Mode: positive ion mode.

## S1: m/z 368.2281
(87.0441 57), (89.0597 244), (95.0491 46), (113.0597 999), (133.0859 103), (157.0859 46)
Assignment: Ion formula probably C16H34NO8+. Another ion of the same compound would help confirm this. Confidence 0.87. Eluted at 3.0 min.
Peaks:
  87.0441 = C4H7O2+
  89.0597 = C4H9O2+
  95.0491 = C6H7O+
  113.0597 = C6H9O2+
  157.0859 = C8H13O3+

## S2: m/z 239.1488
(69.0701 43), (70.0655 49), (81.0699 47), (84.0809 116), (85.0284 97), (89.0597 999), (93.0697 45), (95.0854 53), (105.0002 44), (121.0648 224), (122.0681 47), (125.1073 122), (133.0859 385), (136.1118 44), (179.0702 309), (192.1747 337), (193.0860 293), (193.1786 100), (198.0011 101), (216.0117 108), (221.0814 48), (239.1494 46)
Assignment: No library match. Formula: undetermined. By mass alone: 125.1073 C7H13N2+, 89.0597 C4H9O2+, 84.0809 C5H10N+. Eluted at 3.0 min.

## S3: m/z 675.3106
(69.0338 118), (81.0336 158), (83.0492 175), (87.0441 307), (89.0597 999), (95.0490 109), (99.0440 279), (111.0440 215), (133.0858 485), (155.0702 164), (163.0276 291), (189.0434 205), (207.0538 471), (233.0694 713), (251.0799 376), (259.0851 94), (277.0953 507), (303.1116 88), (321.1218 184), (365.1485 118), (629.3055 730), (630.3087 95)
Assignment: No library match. Formula: undetermined. Precursor loses CH2O2 to 629.3055. By mass alone: 89.0597 C4H9O2+, 87.0441 C4H7O2+, 81.0336 C5H5O+, 69.0338 C4H5O+. Eluted at 3.1 min.

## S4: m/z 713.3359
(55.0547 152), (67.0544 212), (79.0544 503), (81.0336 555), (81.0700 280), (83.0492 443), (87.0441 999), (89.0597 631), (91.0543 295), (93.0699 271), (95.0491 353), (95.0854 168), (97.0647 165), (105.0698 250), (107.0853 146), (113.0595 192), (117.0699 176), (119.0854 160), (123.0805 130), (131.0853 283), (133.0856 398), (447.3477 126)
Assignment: Ion formula probably C30H58KO16+. Another ion of the same compound would help confirm this. Confidence 0.68. Eluted at 3.1 min.
Peaks:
  55.0547 = C4H7+
  67.0544 = C5H7+
  79.0544 = C6H7+
  81.0336 = C5H5O+
  81.0700 = C6H9+
  83.0492 = C5H7O+
  87.0441 = C4H7O2+
  89.0597 = C4H9O2+
  91.0543 = C7H7+
  93.0699 = C7H9+
  95.0491 = C6H7O+
  95.0854 = C7H11+
  97.0647 = C6H9O+
  105.0698 = C8H9+
  107.0853 = C8H11+
  113.0595 = C6H9O2+
  117.0699 = C9H9+
  119.0854 = C9H11+
  123.0805 = C8H11O+
  131.0853 = C10H11+
  447.3477 = C28H47O4+

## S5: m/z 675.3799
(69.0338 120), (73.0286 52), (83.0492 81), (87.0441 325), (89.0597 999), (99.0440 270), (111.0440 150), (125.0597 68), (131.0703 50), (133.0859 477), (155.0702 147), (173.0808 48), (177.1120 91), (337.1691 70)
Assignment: Ion formula probably C30H59O16+. Confidence 0.72. Eluted at 3.1 min.
Peaks:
  69.0338 = C4H5O+
  73.0286 = C3H5O2+
  83.0492 = C5H7O+
  87.0441 = C4H7O2+
  89.0597 = C4H9O2+
  99.0440 = C5H7O2+
  111.0440 = C6H7O2+
  125.0597 = C7H9O2+
  131.0703 = C6H11O3+
  155.0702 = C8H11O3+
  173.0808 = C8H13O4+
  177.1120 = C8H17O4+

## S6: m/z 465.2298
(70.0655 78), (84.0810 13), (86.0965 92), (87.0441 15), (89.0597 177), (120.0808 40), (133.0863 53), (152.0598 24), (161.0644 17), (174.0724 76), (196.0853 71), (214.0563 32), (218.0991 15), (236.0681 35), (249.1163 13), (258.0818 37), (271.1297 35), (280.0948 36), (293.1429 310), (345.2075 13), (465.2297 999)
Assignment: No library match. Formula: undetermined. By mass alone: 120.0808 C8H10N+, 89.0597 C4H9O2+, 86.0965 C5H12N+, 70.0655 C4H8N+. Eluted at 3.0 min.

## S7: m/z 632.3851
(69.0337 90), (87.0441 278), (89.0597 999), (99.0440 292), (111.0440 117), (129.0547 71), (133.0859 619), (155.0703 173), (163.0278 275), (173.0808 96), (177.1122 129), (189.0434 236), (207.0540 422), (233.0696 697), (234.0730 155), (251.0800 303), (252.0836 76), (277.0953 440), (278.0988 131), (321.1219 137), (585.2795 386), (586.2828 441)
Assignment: Ion formula probably C28H58NO14+. This spectrum alone may not be enough to confirm it. Confidence 0.57. Eluted at 2.9 min.
Peaks:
  69.0337 = C4H5O+
  87.0441 = C4H7O2+
  89.0597 = C4H9O2+
  99.0440 = C5H7O2+
  111.0440 = C6H7O2+
  129.0547 = C6H9O3+
  155.0703 = C8H11O3+
  173.0808 = C8H13O4+
  177.1122 = C8H17O4+
  233.0696 = C12H11NO4+•
  251.0800 = C12H13NO5+•
  277.0953 = C14H15NO5+•
  321.1219 = C16H19NO6+•

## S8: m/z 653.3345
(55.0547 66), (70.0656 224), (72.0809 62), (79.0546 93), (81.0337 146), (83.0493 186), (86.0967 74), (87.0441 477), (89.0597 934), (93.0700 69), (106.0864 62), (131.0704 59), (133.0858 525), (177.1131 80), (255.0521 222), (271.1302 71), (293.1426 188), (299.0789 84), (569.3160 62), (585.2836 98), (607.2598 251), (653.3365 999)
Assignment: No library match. Formula: undetermined. By mass alone: 131.0704 C6H11O3+, 106.0864 C4H12NO2+, 93.0700 C7H9+, 89.0597 C4H9O2+, 87.0441 C4H7O2+, 86.0967 C5H12N+, 83.0493 C5H7O+, 81.0337 C5H5O+, 79.0546 C6H7+, 72.0809 C4H10N+, 70.0656 C4H8N+, 55.0547 C4H7+. Eluted at 3.0 min.

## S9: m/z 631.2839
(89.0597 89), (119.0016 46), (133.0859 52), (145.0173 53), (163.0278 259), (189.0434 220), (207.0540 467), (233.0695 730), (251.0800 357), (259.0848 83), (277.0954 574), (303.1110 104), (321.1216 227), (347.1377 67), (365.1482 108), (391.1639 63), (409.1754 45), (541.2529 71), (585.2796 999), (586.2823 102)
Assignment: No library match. Formula: undetermined. Precursor loses CH2O2 to 585.2796. By mass alone: 89.0597 C4H9O2+. Eluted at 3.0 min.

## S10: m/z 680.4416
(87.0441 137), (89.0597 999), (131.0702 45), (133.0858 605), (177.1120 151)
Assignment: Likely formula C30H62O15 ([M+NH4]+, ion C30H66NO15+). Confidence 0.87. Eluted at 3.1 min.
Possible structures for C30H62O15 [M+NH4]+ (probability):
  0.43 CCOCCOCCOCCOCCOCCOCCOCCOCCOCCOCCOCCOCCOCCOCCO
  0.17 OCCOCCOCCOCCOCCOCCOCCCCOCCOCCOCCOCCOCCOCCOCCO
  0.40 other
Peaks:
  87.0441 = C4H7O2+
  89.0597 = C4H9O2+
  131.0702 = C6H11O3+
  177.1120 = C8H17O4+

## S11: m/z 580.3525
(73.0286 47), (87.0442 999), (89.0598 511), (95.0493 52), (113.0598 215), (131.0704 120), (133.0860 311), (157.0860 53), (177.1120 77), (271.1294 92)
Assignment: Ion formula probably C24H54NO14+. Class: Organooxygen compounds. Confidence 0.66. Eluted at 2.9 min.
Possible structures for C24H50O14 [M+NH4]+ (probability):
  0.20 OCCOCCOCCOCCOCCOCCOCCOCCOCCOCCOCCOCCOO
  0.04 OCCOCCOCCOCCOCCOCCOOCCOCCOCCOCCOCCOCCO
  0.76 other
Peaks:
  73.0286 = C3H5O2+
  87.0442 = C4H7O2+
  89.0598 = C4H9O2+
  95.0493 = C6H7O+
  113.0598 = C6H9O2+
  131.0704 = C6H11O3+
  157.0860 = C8H13O3+
  177.1120 = C8H17O4+

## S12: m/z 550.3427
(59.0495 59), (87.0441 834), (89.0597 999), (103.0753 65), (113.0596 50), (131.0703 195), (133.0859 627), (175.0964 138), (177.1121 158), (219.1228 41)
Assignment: Likely formula C23H48O13 ([M+NH4]+, ion C23H52NO13+). Confidence 0.88. Eluted at 2.9 min.
Peaks:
  59.0495 = C3H7O+
  87.0441 = C4H7O2+
  89.0597 = C4H9O2+
  103.0753 = C5H11O2+
  113.0596 = C6H9O2+
  131.0703 = C6H11O3+
  175.0964 = C8H15O4+
  177.1121 = C8H17O4+
  219.1228 = C10H19O5+

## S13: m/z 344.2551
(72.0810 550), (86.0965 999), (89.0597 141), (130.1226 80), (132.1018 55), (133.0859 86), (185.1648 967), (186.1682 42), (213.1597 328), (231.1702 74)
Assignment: Tentatively Val-Leu-Ile, CCC(C)C(NC(=O)C(CC(C)C)NC(=O)C(N)C(C)C)C(=O)O or a related isomer (C17H33N3O4, [M+H]+). Confidence 0.51. Eluted at 3.1 min.
Possible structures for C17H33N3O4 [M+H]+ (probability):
  0.06 Val-Ile-Ile, CCC(C)C(NC(=O)C(NC(=O)C(N)C(C)C)C(C)CC)C(=O)O
  0.04 Val-Ile-Leu, CCC(C)C(NC(=O)C(N)C(C)C)C(=O)NC(CC(C)C)C(=O)O
  0.03 Val-Leu-Ile, CCC(C)C(NC(=O)C(CC(C)C)NC(=O)C(N)C(C)C)C(=O)O
  0.87 other
Peaks:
  72.0810 = C4H10N+
  86.0965 = C5H12N+
  130.1226 = C7H16NO+
  132.1018 = C6H14NO2+
  185.1648 = C10H21N2O+
  213.1597 = C11H21N2O2+
  231.1702 = C11H23N2O3+

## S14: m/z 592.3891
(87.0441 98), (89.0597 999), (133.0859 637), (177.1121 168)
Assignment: Likely formula C26H54O13 ([M+NH4]+, ion C26H58NO13+). Confidence 0.77. Eluted at 3.0 min.
Possible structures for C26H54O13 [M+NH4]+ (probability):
  0.43 CCOCCOCCOCCOCCOCCOCCOCCOCCOCCOCCOCCOCCO
  0.05 OCCOCCOCCOCCOCCOCCCCOCCOCCOCCOCCOCCOCCO
  0.52 other
Peaks:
  87.0441 = C4H7O2+
  89.0597 = C4H9O2+
  177.1121 = C8H17O4+

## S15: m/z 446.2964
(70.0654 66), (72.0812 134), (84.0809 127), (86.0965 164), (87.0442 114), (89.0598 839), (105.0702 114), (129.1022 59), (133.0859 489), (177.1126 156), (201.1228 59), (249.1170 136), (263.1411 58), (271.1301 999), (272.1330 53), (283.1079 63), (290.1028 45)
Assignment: Likely formula C19H40O10 ([M+NH4]+, ion C19H44NO10+). This scan alone may not settle the call. Confidence 0.78. Eluted at 2.9 min.
Possible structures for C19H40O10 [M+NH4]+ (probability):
  0.19 CC(O)COCCOCCOCCOCCOCCOCCOCCOCCO
  0.07 CC(CO)OCCOCCOCCOCCOCCOCCOCCOCCO (in silico)
  0.05 nonaethylene glycol monomethyl ether, COCCOCCOCCOCCOCCOCCOCCOCCOCCO
  0.03 OCCCOCCOCCOCCOCCOCCOCCOCCOCCO (in silico)
  0.66 other
Peaks:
  87.0442 = C4H7O2+
  89.0598 = C4H9O2+
  105.0702 = C8H9+
  177.1126 = C8H17O4+

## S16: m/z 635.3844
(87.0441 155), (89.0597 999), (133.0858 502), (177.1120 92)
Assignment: Likely HO-PEG14-OH, OCCOCCOCCOCCOCCOCCOCCOCCOCCOCCOCCOCCOCCOCCO (C28H58O15, [M+H]+). Confidence 0.83. Eluted at 3.1 min.
Possible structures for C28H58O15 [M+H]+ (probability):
  0.83 HO-PEG14-OH, OCCOCCOCCOCCOCCOCCOCCOCCOCCOCCOCCOCCOCCOCCO
  0.17 other
Peaks:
  87.0441 = C4H7O2+
  89.0597 = C4H9O2+ from *CCOCCO
  177.1120 = C8H17O4+ from *CCOCCOCCOCCO

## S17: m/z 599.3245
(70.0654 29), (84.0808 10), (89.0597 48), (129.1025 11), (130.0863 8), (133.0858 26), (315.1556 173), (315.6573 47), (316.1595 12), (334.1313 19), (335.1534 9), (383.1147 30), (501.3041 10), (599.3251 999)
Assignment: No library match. Formula: undetermined. By mass alone: 129.1025 C6H13N2O+, 89.0597 C4H9O2+, 84.0808 C5H10N+, 70.0654 C4H8N+. Eluted at 3.0 min.

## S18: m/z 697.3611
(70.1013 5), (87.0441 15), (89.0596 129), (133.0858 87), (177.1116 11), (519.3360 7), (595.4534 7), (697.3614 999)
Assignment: Ion formula probably C32H57O16+. This scan alone may not settle the call. Confidence 0.66. Eluted at 3.1 min.
Peaks:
  87.0441 = C4H7O2+
  89.0596 = C4H9O2+
  177.1116 = C8H17O4+
  697.3614 = C32H57O16+ (precursor)

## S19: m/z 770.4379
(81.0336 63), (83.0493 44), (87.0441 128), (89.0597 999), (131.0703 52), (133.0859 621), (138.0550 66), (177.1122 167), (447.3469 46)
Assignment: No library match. Formula: undetermined. By mass alone: 89.0597 C4H9O2+, 87.0441 C4H7O2+. Eluted at 2.9 min.

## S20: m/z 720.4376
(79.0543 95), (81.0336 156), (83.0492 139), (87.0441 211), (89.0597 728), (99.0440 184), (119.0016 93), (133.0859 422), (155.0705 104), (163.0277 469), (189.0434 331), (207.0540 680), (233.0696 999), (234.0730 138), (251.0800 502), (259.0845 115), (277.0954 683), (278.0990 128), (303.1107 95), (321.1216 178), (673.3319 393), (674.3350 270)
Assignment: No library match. Formula: undetermined. By mass alone: 155.0705 C8H11O3+, 89.0597 C4H9O2+, 87.0441 C4H7O2+, 79.0543 C6H7+. Eluted at 3.1 min.

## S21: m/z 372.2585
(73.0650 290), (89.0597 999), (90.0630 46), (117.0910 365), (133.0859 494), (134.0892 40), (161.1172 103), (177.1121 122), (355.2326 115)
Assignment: Likely CCOCCOCCOCCOCCOCCOCCOCCO (C16H34O8, [M+NH4]+). Class: Organooxygen compounds. Confidence 0.73. Eluted at 3.0 min.
Possible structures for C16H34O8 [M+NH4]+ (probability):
  0.73 CCOCCOCCOCCOCCOCCOCCOCCO
  0.27 other
Peaks:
  73.0650 = C4H9O+ from *CCOCC
  89.0597 = C4H9O2+
  117.0910 = C6H13O2+ from *CCOCCOCC
  161.1172 = C8H17O3+ from *CCOCCOCCOCC
  177.1121 = C8H17O4+
  355.2326 = C16H35O8+ (loss of NH3)

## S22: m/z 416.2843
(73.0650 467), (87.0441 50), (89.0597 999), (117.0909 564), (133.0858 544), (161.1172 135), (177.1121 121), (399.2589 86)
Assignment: Likely 3,6,9,12,15,18,21,24-octaoxahexacosan-1-ol, CCOCCOCCOCCOCCOCCOCCOCCOCCO (C18H38O9, [M+NH4]+). Confidence 0.74. Eluted at 3.1 min.
Possible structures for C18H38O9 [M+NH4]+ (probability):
  0.74 3,6,9,12,15,18,21,24-octaoxahexacosan-1-ol, CCOCCOCCOCCOCCOCCOCCOCCOCCO
  0.26 other
Peaks:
  73.0650 = C4H9O+ from *CCOCC
  87.0441 = C4H7O2+
  89.0597 = C4H9O2+
  117.0909 = C6H13O2+ from *CCOCCOCC
  161.1172 = C8H17O3+ from *CCOCCOCCOCC
  177.1121 = C8H17O4+
  399.2589 = C18H39O9+ (loss of NH3)

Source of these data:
Species: Homo sapiens
Mass spectrometer: Q Exactive
Study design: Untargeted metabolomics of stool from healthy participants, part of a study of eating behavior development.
Method: C18 RP-UHPLC, Q Exactive, positive mode
Extract: ethanol-water (9:1)
Clinical group: healthy
Material: stool
Data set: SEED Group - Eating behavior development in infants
